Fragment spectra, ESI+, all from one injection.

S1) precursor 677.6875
    677.688 (100) precursor
    383.401 (21) C24H51N2O+
    411.431 (20) C26H55N2O+
    394.404 (9) C26H52NO+
    366.371 (7) C24H48NO+
    100.112 (6) C6H14N+
    642.591 (4)
    395.170 (3)
    353.129 (2)
    411.152 (2)
    661.459 (2)
    660.602 (1)
    411.465 (1) C27H59N2+
    593.282 (1)
    135.082 (1)
    366.351 (1)
    131.070 (1)
    163.072 (1)
    133.085 (1)
    493.200 (1)
    107.968 (1)
    117.138 (1) C6H17N2+
    359.309 (1)
    177.091 (1)
    642.565 (1)
    377.352 (1)
Identity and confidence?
C44H89N2O2+; most likely C44H88N2O2 as [M+H]+. No structure assigned. Eluted at 13.2 min.
Chance of each structure for C44H88N2O2 [M+H]+: CCCCCCCCCCCCCCCCCCCC(=O)NCCCCCCNC(=O)CCCCCCCCCCCCCCCCC (in silico) 0.16; something else 0.84

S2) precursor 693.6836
    675.675 (100) C44H87N2O2+ loss of H2O
    693.680 (51) precursor
    411.426 (30)
    381.385 (29) C24H49N2O+
    427.205 (16)
    100.113 (12) C6H14N+
    409.415 (8) C26H53N2O+
    394.402 (8) C26H52NO+
    383.398 (6) C24H51N2O+
    675.730 (5)
    648.661 (3)
    364.345 (3)
    609.255 (3)
    564.490 (3)
    384.331 (2)
    364.372 (2)
    648.616 (2)
What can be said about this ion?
Ion formula probably C44H89N2O3+. Eluted at 13.2 min.

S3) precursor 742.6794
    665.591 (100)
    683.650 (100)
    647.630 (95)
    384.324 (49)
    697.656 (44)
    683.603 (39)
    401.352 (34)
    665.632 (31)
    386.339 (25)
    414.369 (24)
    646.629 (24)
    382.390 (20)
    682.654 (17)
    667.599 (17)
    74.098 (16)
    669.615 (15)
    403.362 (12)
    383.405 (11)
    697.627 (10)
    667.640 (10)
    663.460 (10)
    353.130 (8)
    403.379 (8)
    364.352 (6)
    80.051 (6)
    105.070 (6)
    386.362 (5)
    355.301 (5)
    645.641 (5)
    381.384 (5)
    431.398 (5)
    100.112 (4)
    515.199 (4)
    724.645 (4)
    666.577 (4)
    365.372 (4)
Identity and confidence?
Mass differences fit CH3NO to 697.656, C3H9N to 683.603, C2H4O2 to 682.654. Fragments with one fitting formula: 80.051 C5H6N+. Eluted at 13.2 min.

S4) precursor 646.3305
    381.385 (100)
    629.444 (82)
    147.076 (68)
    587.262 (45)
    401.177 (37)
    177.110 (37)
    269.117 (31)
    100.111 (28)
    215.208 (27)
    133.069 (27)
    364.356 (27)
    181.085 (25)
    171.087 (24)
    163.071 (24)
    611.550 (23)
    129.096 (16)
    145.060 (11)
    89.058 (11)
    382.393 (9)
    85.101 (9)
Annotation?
Fragments with one fitting formula: 145.060 C5H9N2O3+, 100.111 C6H14N+, 89.058 C4H9O2+, 85.101 C6H13+. Eluted at 13.3 min.

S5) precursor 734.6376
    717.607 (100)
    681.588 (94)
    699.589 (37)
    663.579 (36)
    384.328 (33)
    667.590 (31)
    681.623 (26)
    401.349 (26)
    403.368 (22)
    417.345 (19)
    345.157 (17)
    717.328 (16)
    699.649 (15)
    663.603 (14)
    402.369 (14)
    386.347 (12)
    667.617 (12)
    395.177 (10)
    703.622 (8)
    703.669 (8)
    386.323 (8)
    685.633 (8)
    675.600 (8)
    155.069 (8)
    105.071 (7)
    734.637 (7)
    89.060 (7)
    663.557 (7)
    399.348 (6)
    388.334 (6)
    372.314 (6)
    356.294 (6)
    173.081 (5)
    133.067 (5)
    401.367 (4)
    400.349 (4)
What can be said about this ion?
Mass differences fit NH3 to 717.607. Fragments with one fitting formula: 89.060 C4H9O2+. Eluted at 13.3 min.

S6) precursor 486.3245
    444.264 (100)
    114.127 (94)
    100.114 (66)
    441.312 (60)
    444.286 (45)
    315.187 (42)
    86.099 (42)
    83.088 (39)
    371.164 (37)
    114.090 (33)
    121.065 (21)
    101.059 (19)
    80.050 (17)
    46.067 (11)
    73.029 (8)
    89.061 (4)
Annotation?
Ion formula probably C22H48NO10+. This ion alone may not settle the call. Eluted at 13.3 min.

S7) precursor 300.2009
    89.061 (100) C4H9O2+
    133.086 (75) C6H13O3+
    283.175 (68) C12H27O7+ loss of NH3
    45.037 (62)
    239.152 (19)
    283.278 (14)
    177.117 (14)
    80.052 (13)
    100.077 (10)
    177.106 (9)
    247.137 (9)
    69.072 (7)
    265.138 (7)
    195.122 (6) C8H19O5+
    195.135 (6)
    99.043 (6) C5H7O2+
    83.088 (5)
    84.090 (4)
    81.078 (4)
    55.055 (3)
    114.088 (3)
    91.065 (3)
    87.043 (3)
    62.062 (2)
What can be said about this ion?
[M+NH4]+ of C12H26O7; probably Hexaethylene glycol, OCCOCCOCCOCCOCCOCCO or a near isomer. Eluted at 13.4 min.
Chance of each structure for C12H26O7 [M+NH4]+: Hexaethylene glycol, OCCOCCOCCOCCOCCOCCO 0.42; something else 0.58

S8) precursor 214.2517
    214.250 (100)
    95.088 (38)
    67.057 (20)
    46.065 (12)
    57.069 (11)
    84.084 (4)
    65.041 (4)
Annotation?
Fragments with one fitting formula: 57.069 C4H9+, 46.065 C2H8N+. Eluted at 13.4 min.

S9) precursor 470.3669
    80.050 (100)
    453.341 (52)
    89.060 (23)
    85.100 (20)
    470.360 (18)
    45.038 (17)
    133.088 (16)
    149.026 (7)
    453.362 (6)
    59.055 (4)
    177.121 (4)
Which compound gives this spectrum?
Mass differences fit NH3 to 453.341. Fragments with one fitting formula: 89.060 C4H9O2+, 80.050 C5H6N+. Eluted at 13.4 min.

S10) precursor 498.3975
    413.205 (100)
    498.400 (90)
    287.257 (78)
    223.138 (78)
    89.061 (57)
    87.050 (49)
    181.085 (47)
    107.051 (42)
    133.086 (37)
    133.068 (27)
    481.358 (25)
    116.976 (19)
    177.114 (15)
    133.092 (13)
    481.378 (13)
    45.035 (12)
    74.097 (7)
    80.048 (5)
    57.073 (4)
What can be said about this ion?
Fragments with one fitting formula: 89.061 C4H9O2+, 74.097 C4H12N+, 45.035 C2H5O+. Eluted at 13.4 min.

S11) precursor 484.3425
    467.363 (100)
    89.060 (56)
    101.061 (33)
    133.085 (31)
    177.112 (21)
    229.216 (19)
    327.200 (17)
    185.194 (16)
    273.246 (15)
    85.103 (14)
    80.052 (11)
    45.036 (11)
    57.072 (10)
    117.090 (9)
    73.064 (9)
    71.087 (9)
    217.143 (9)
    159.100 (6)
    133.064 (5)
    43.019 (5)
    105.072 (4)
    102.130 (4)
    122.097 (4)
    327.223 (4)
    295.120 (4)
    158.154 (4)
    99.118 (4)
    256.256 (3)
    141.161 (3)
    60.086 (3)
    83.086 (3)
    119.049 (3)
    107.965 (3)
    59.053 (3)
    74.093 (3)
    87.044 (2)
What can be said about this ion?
Fragments with one fitting formula: 101.061 C5H9O2+, 89.060 C4H9O2+. Eluted at 13.4 min.

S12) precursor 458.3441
    441.320 (100) C25H45O6+ loss of NH3
    315.180 (92) C16H27O6+
    338.148 (42)
    133.086 (29)
    89.060 (28)
    121.065 (26) C8H9O+
    165.092 (23) C10H13O2+
    291.228 (20)
    247.211 (17)
    227.123 (16)
    441.353 (13)
    147.077 (12)
    71.085 (11) C5H11+
    209.119 (10)
    177.111 (8)
    45.037 (7)
    183.096 (6)
    398.098 (5)
    91.054 (5) C7H7+
    43.057 (5)
    85.102 (5) C6H13+
    102.129 (5)
    136.119 (4)
    60.084 (4)
    93.069 (3)
    57.072 (3)
    86.096 (3)
    83.087 (3)
    119.047 (3)
    103.053 (3)
    77.041 (2)
    69.069 (2)
What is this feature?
Tentatively CCCCCCC(C)(C)c1ccc(OCCOCCOCCOCCOCCO)cc1 or a related isomer (C25H44O6, [M+NH4]+). Eluted at 13.5 min.
Chance of each structure for C25H44O6 [M+NH4]+: CCCCCCC(C)(C)c1ccc(OCCOCCOCCOCCOCCO)cc1 0.30; CCCCCCCCCc1ccc(OCCOCCOCCOCCOCCO)cc1 0.06; CCC(C)CCC(CC)c1ccc(OCCOCCOCCOCCOCCO)cc1 0.04; CCCCCC(C)(CC)c1ccc(OCCOCCOCCOCCOCCO)cc1 0.04; something else 0.56

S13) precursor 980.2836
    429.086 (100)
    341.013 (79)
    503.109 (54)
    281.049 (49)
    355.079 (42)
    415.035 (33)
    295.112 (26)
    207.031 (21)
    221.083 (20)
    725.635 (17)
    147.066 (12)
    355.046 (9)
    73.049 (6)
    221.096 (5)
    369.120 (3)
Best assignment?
Likely siloxane background ion. Eluted at 13.7 min.

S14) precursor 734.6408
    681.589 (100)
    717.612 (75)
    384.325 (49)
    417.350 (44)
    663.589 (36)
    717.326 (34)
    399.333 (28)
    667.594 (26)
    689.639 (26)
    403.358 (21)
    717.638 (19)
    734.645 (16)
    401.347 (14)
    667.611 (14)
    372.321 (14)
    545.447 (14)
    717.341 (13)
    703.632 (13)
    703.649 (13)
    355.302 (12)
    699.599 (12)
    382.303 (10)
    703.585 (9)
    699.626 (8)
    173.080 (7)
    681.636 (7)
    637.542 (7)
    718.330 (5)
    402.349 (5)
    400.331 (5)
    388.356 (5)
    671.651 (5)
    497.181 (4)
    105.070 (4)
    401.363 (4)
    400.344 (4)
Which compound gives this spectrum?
Mass differences fit NH3 to 717.612, H2O + NH3 to 699.599. Tentative formulas, best first: C44H84N3O5+ (87% of fragment height). Eluted at 13.8 min.

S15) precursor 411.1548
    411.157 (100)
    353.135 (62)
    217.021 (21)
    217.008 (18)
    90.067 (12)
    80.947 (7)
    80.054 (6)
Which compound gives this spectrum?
Tentative formulas, best first: C14H27N4O8S+ (80% of fragment height). Eluted at 13.9 min.

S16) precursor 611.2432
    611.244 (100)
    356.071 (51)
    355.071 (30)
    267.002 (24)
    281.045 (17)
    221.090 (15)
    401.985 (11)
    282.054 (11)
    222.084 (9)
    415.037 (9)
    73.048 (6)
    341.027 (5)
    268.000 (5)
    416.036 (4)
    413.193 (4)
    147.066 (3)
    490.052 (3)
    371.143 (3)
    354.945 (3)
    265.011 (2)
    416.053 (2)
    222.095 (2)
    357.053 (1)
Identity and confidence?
Likely siloxane background ion. Eluted at 14.1 min.

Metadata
Source given for the study: unidentified soil organisms
Acquired on: TripleTOF 5600
Study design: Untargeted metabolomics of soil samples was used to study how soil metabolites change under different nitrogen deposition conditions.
Method: positive mode, TripleTOF 5600
Material: soil
Data set: Nitrogen deposition soil samples
